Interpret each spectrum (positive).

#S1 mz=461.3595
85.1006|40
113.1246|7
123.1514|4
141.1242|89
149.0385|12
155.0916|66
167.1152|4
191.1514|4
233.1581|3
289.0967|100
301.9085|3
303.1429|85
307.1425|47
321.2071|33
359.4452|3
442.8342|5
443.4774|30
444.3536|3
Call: The ion is C29H49O4+. A better scan would help confirm this. Much of the strong signal is not assigned to this ion. RT 3808 s.

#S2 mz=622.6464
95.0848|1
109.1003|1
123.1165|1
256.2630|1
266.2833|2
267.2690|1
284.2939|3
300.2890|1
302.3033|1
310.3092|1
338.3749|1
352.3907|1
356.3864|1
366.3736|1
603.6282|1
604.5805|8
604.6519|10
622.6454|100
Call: Tentative composition C41H84NO2+. A better scan would help confirm this. RT 3809 s.

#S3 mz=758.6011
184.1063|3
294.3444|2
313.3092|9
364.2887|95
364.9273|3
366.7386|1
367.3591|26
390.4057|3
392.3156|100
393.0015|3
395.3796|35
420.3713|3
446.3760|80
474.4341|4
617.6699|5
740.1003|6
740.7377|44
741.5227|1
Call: Tentatively the lipid PE 38:0 (C43H86NO8P, [M+H-H2O]+). Estimated probability 0.51. RT 3815 s.
Annotated peaks: 313.3092 = C20H41O2+; 392.3156 = C24H42NO3+

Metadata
Organism: Homo sapiens
MS platform: LTQ Orbitrap Velos
Method: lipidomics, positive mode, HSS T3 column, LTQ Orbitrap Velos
Treatment: icMERS-CoV infection
Material: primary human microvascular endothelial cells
Time: 48 h
Extract: MPLEx chloroform phase (lipids)
Study: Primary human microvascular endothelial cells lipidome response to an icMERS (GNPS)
